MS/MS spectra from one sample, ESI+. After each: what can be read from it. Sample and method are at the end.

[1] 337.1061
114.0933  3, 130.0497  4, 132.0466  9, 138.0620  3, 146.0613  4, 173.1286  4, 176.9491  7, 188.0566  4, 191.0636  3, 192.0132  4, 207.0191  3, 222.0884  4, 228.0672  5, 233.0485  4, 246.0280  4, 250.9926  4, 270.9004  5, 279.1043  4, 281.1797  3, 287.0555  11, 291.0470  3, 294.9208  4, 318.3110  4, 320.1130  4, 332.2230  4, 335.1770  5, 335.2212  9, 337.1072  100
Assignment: The ion is C18H18NaO5+. Another ion of the same compound would help confirm this. It comes off at 35 s.

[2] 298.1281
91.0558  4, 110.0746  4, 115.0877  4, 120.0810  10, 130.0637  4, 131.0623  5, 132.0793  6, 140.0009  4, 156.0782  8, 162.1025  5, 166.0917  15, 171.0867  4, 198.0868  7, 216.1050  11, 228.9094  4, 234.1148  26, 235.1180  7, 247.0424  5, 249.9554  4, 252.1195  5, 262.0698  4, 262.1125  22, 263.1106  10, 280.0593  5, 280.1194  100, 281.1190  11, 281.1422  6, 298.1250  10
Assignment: The ion is C14H20NO6+. This scan alone may not settle the call. Confidence 0.97. It comes off at 35 s.
Peaks: 91.0558 = C7H7+; 120.0810 = C8H10N+; 234.1148 = C13H16NO3+ (loss of CH2O2 + H2O); 280.1194 = C14H18NO5+ (loss of H2O)

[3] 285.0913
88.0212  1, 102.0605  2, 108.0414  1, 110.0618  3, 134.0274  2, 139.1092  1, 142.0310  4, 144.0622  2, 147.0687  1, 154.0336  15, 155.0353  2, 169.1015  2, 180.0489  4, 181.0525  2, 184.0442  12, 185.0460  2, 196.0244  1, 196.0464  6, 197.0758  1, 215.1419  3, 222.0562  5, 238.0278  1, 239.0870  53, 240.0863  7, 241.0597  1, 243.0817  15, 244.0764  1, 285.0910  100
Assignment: Ion C12H17N2O4S+, likely [M+H]+ of C12H16N2O4S; structure open. Likely class: Carboxylic acids and derivatives. This scan alone may not settle the call. Confidence 0.93. It comes off at 35 s.
Peaks: 110.0618 = C6H8NO+; 134.0274 = C4H8NO2S+; 142.0310 = C6H8NOS+; 154.0336 = C7H8NOS+; 180.0489 = C9H10NOS+; 184.0442 = C8H10NO2S+; 239.0870 = C11H15N2O2S+ (loss of CH2O2); 243.0817 = C10H15N2O3S+ (loss of C2H2O); 285.0910 = precursor
Possible structures for C12H16N2O4S [M+H]+ (probability): CC(=O)Nc1ccc(O)c(SCCC(N)C(=O)O)c1 (in silico) (18%); other (82%)

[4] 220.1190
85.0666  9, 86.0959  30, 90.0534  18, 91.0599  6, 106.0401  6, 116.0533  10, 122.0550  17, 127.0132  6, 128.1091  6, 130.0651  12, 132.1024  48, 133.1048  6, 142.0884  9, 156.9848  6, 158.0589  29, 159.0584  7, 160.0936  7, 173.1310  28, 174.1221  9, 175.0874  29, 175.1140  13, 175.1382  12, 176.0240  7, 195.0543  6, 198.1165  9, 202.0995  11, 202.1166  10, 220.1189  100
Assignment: Tentative composition C9H18NO5+. It comes off at 36 s.

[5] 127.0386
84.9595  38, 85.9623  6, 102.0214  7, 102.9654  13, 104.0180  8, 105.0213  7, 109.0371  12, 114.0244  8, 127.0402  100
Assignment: Tentative composition C6H7O3+. This scan alone may not settle the call. It comes off at 38 s.

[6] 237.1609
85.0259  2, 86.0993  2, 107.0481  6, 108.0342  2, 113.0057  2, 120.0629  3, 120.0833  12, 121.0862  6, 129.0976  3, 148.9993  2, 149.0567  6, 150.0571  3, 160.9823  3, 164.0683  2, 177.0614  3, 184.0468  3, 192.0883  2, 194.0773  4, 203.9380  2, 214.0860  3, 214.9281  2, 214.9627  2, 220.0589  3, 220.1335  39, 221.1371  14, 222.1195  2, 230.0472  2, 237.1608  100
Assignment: Tentative composition C13H21N2O2+. Confidence 0.55. It comes off at 38 s.
Peaks: 107.0481 = C7H7O+; 220.1335 = C13H18NO2+ (loss of NH3); 237.1608 = precursor

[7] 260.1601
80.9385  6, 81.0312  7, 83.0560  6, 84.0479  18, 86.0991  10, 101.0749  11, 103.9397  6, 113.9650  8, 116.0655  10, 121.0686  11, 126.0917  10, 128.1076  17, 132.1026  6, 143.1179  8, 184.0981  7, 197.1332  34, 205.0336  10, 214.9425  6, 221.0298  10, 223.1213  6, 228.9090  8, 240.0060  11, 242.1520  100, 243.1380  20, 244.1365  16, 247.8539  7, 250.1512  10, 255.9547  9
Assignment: Tentative composition C11H22N3O4+. It comes off at 38 s.

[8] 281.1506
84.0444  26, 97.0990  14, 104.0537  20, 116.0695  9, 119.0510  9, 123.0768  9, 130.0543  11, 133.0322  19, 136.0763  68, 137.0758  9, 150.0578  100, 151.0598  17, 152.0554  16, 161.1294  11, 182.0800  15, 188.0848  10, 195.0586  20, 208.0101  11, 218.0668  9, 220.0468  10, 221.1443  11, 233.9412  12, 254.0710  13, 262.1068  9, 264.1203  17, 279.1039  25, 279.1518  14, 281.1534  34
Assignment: The ion is C14H21N2O4+. This scan alone may not settle the call. Some main peaks are unassigned, so the spectrum may be mixed. It comes off at 39 s.

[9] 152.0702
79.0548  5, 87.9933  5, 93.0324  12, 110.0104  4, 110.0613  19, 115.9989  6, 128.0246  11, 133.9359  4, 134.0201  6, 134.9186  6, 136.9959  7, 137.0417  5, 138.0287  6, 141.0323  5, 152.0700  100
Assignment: Ion C8H10NO2+, likely [M+H]+ of C8H9NO2; structure open. It comes off at 43 s.

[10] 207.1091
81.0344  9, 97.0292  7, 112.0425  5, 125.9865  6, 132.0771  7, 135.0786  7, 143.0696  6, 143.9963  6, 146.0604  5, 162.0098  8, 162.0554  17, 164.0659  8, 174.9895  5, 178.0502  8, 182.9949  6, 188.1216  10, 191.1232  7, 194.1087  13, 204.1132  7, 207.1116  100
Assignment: Tentative composition C9H16N2NaO2+. Another ion of the same compound would help confirm this. It comes off at 44 s.

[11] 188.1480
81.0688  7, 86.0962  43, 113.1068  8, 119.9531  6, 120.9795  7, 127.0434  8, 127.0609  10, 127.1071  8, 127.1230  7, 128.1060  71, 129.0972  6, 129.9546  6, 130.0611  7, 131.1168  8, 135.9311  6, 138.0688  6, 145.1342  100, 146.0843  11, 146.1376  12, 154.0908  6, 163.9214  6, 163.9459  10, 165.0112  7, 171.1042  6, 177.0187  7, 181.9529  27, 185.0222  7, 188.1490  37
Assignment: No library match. No confident formula. Fragments with one fitting formula: 86.0962 C5H12N+. Commonly read as 86.0962 (leucine or isoleucine immonium), though other structures fit. It comes off at 45 s.

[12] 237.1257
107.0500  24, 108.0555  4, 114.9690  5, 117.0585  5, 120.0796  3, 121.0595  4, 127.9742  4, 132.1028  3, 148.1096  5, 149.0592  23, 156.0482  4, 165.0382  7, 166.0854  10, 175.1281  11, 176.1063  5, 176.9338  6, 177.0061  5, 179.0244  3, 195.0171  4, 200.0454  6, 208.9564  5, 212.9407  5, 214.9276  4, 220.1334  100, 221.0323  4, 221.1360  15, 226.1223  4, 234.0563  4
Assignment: Tentative composition C12H17N2O3+. This scan alone may not settle the call. It comes off at 46 s.

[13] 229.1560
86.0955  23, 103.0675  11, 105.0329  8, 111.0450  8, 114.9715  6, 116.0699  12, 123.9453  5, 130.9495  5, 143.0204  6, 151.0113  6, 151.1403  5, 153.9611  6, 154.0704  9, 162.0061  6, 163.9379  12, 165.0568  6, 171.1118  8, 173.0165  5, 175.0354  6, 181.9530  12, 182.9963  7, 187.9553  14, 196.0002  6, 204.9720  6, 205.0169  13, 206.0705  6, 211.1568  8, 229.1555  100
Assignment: The ion is C11H21N2O3+. This scan alone may not settle the call. It comes off at 49 s.

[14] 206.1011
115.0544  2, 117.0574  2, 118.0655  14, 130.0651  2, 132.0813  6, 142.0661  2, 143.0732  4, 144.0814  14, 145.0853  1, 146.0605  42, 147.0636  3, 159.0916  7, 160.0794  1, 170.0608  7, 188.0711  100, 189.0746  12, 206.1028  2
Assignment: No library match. No confident formula. Fragments with one fitting formula: 144.0814 C10H10N+, 132.0813 C9H10N+, 118.0655 C8H8N+. It comes off at 53 s.

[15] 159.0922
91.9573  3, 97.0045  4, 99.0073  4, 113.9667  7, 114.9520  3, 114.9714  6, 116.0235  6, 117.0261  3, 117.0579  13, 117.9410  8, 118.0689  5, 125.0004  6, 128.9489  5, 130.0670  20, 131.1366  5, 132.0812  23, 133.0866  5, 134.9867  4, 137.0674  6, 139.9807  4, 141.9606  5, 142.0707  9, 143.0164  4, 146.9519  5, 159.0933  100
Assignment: Ion C10H11N2+, likely [M+H]+ of C10H10N2; structure open. It comes off at 55 s.

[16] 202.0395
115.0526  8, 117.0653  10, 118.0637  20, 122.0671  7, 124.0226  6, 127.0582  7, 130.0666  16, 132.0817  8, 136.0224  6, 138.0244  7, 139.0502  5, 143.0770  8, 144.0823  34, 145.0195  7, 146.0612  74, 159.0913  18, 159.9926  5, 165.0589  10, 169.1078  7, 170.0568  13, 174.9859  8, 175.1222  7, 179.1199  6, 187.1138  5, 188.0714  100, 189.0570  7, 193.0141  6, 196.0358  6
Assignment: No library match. No confident formula. It comes off at 56 s.

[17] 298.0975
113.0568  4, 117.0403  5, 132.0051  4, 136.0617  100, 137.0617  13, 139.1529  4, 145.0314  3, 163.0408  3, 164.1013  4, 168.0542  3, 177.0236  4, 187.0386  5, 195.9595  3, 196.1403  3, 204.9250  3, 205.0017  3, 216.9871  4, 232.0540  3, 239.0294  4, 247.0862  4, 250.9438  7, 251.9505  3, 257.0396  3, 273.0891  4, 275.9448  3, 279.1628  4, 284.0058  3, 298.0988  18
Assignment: [M+H]+ of C11H15N5O3S; best candidate, uncertain: 5'-methylthioadenosine, CSCC1OC(n2cnc3c(N)ncnc32)C(O)C1O. Likely class: 5'-deoxyribonucleosides. Confidence 0.56. It comes off at 62 s.
Peaks: 136.0617 = C5H6N5+; 177.0236 = C7H5N4S+; 298.0988 = precursor
Possible structures for C11H15N5O3S [M+H]+ (probability): 5'-methylthioadenosine, CSCC1OC(n2cnc3c(N)ncnc32)C(O)C1O (56%); CSC1C(O)C(CO)OC1n1cnc2c(N)ncnc21 (11%); CC1(n2cnc3c(N)ncnc32)OC(CO)C(O)C1S (5%); other (28%)

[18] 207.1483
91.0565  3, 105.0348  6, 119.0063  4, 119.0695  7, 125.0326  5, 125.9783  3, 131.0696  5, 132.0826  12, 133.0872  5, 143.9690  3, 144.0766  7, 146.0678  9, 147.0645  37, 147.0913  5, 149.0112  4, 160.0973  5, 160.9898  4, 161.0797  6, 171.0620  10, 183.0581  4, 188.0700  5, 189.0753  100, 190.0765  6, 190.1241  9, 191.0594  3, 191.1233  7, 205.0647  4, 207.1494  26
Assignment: The ion is C12H19N2O+. This scan alone may not settle the call. Some main peaks are unassigned, so the spectrum may be mixed. It comes off at 65 s.

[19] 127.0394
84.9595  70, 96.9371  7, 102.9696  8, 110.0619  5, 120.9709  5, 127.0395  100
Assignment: Tentative composition C6H7O3+. This scan alone may not settle the call. It comes off at 68 s.

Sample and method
Source: Homo sapiens
Instrument: impact
Sample: material: feces; time: day 6; extract: ethanol-water (9:1); method: C18 reverse phase, ESI positive, Maxis Impact HD; clinical group: healthy
Project: Malawi Legume Study
Accession: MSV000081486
